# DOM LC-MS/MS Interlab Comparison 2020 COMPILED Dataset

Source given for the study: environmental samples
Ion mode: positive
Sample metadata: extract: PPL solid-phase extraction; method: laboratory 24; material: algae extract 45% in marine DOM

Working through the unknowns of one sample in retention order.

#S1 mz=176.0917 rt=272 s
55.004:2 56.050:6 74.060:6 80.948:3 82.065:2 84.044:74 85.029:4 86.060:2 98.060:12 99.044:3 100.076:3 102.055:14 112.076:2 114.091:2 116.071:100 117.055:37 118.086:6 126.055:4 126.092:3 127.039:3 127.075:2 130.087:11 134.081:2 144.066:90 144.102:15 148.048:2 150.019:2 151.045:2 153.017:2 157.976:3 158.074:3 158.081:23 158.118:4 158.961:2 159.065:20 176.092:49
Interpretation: [M+H]+ of C7H13NO4; best candidate, uncertain: dimethyl 2-aminopentanedioate, COC(=O)CCC(N)C(=O)OC. Likely class: Carboxylic acids and derivatives. Confidence 0.51.
Possible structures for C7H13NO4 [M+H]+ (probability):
- dimethyl 2-aminopentanedioate, COC(=O)CCC(N)C(=O)OC 51%
- other 49%
Assigned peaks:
- m/z 176.092 precursor
- m/z 159.065 C7H11O4+ (NH3 lost)
- m/z 158.081 C7H12NO3+ (H2O lost)
- m/z 144.066 C6H10NO3+ (CH4O lost)
- m/z 130.087 C6H12NO2+ (CH2O2 lost)
- m/z 118.086 C5H12NO2+ (C2H2O2 lost)
- m/z 117.055 C5H9O3+ (C2H5NO lost)
- m/z 116.071 C5H10NO2+ (C2H4O2 lost)
- m/z 102.055 C4H8NO2+ (C3H6O2 lost)
- m/z 98.060 C5H8NO+ (C2H6O3 lost)
- m/z 84.044 C4H6NO+ (C3H8O3 lost)
- m/z 74.060 C3H8NO+
- m/z 56.050 C3H6N+

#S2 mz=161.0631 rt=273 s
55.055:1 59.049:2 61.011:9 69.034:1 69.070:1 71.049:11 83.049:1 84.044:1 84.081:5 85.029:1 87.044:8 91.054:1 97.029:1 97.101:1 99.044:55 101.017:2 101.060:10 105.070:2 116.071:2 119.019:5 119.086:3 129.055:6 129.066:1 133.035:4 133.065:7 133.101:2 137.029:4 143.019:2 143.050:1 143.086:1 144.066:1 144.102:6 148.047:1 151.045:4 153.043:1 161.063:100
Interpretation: Ion formula probably C7H13O2S+. This spectrum alone may not be enough to confirm it. Confidence 0.70.
Assigned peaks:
- m/z 161.063 precursor
- m/z 101.060 C5H9O2+ (C2H4S lost)
- m/z 99.044 C5H7O2+ (C2H6S lost)
- m/z 87.044 C4H7O2+ (C3H6S lost)
- m/z 71.049 C4H7O+ (C3H6OS lost)
- m/z 61.011 C2H5S+

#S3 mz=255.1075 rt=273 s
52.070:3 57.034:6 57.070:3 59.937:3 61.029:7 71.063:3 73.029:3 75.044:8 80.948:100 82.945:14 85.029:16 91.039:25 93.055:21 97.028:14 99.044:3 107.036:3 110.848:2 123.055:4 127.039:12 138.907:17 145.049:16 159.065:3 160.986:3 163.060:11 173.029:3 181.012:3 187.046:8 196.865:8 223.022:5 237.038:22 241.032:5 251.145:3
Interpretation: C9H19O8+; most likely C9H18O8 as [M+H]+. No structure assigned.

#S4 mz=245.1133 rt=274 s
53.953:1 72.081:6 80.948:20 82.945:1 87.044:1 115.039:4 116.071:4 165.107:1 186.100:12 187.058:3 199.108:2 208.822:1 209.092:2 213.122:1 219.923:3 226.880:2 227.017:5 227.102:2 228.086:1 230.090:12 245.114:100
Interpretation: Composition C10H17N2O5+; not identified further. Confidence 0.99.
Assigned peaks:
- m/z 245.114 precursor
- m/z 230.090 C9H14N2O5+•
- m/z 228.086 C10H14NO5+ (NH3 lost)
- m/z 227.102 C10H15N2O4+ (H2O lost)
- m/z 209.092 C10H13N2O3+ (2 H2O lost)
- m/z 199.108 C9H15N2O3+ (CH2O2 lost)
- m/z 116.071 C5H10NO2+
- m/z 115.039 C5H7O3+
- m/z 87.044 C4H7O2+
- m/z 72.081 C4H10N+

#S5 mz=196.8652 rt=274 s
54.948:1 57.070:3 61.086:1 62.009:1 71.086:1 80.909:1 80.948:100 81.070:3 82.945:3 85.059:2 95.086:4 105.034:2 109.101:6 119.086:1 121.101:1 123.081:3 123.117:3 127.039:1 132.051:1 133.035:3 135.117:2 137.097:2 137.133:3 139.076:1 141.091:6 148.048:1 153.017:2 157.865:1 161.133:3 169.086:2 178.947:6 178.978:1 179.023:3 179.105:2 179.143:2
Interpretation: No annotation.

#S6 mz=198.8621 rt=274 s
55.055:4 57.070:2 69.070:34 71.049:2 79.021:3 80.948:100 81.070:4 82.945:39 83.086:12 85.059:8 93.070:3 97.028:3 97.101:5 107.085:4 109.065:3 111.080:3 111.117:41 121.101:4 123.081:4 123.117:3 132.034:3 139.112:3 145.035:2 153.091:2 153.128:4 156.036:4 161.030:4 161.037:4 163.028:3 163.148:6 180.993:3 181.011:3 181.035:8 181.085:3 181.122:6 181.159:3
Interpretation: Unknown.

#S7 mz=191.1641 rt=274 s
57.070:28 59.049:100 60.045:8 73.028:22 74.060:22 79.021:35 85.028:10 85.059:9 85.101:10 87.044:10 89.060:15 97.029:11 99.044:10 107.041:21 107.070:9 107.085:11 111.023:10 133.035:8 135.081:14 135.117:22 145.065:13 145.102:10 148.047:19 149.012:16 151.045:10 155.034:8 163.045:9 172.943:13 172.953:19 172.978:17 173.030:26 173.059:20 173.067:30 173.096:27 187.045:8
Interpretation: Ion formula probably C10H23O3+.

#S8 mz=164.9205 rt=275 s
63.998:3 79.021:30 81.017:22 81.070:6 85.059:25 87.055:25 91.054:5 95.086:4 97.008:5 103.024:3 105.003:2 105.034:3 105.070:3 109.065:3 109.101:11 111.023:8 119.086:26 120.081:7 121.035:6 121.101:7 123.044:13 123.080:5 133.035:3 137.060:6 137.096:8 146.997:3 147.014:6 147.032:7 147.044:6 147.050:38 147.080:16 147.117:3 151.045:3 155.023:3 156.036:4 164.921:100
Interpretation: No confident match or formula.

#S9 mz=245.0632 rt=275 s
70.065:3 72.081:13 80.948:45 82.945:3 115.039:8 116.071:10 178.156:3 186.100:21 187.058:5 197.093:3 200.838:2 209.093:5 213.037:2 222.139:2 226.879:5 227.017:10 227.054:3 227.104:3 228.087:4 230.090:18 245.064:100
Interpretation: Low-mass fragments fit 115.039 C5H7O3+, 70.065 C4H8N+.

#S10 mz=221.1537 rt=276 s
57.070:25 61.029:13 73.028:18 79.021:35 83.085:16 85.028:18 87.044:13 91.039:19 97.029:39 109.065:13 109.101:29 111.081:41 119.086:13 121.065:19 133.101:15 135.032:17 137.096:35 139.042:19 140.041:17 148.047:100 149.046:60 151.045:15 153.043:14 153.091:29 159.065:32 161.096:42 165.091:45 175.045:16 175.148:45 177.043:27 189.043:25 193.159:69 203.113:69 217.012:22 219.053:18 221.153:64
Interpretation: C14H21O2+; most likely C14H20O2 as [M+H]+. No structure assigned. Confidence 0.90.
Assigned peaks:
- m/z 221.153 precursor
- m/z 193.159 C13H21O+ (CO lost)
- m/z 175.148 C13H19+ (CH2O2 lost)
- m/z 165.091 C10H13O2+ (C4H8 lost)
- m/z 161.096 C11H13O+ (C3H8O lost)
- m/z 153.091 C9H13O2+ (C5H8 lost)
- m/z 137.096 C9H13O+ (C5H8O lost)
- m/z 133.101 C10H13+ (C4H8O2 lost)
- m/z 121.065 C8H9O+
- m/z 119.086 C9H11+
- m/z 111.081 C7H11O+
- m/z 109.101 C8H13+
- m/z 109.065 C7H9O+
- m/z 97.029 C5H5O2+
- m/z 87.044 C4H7O2+
- m/z 85.028 C4H5O2+
- m/z 83.085 C6H11+
- m/z 73.028 C3H5O2+
- m/z 61.029 C2H5O2+
- m/z 57.070 C4H9+

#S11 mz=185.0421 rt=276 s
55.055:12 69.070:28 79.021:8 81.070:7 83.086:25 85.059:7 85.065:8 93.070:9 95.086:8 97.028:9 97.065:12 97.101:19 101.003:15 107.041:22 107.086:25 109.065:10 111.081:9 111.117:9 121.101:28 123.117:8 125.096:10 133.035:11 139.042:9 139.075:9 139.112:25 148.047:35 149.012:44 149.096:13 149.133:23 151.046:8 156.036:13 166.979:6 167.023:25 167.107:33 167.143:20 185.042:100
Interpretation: Ion formula probably C6H10NaO5+.

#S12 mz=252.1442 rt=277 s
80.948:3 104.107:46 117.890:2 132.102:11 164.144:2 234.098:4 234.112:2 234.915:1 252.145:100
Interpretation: C10H22NO6+; most likely C10H22NO6 as [M]+. No structure assigned. Confidence 0.78.
Possible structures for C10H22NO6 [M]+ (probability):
- C[N+](C)(C)CCOC(=O)C(O)C(O)C(O)CO (in silico) 20%
- other 80%
Assigned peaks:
- m/z 252.145 precursor
- m/z 132.102 C6H14NO2+
- m/z 104.107 C5H14NO+

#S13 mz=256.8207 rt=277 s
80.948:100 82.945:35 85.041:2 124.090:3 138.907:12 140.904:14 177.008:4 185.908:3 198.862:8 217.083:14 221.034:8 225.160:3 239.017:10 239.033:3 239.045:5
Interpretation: Likely inorganic or metal-containing ion. Confidence 0.80.

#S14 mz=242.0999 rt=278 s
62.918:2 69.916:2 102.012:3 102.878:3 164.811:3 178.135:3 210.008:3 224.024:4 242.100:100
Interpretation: Ion formula probably C9H17NNaO5+. Another ion of the same compound would help confirm this.

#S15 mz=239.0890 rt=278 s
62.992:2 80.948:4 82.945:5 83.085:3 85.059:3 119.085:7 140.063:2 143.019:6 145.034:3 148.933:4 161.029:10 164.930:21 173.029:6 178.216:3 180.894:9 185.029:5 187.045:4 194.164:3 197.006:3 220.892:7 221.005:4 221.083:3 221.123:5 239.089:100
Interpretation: Ion formula probably C10H16NaO5+. Another ion of the same compound would help confirm this.

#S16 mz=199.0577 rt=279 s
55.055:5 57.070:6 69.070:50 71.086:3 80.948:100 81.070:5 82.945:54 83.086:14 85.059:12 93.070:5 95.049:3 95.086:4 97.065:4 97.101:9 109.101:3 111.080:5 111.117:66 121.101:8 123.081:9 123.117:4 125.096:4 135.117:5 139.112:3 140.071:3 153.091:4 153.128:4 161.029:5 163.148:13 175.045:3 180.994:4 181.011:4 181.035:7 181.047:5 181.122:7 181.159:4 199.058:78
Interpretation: Ion formula probably C7H12NaO5+. Much of the strong signal is not assigned to this ion.
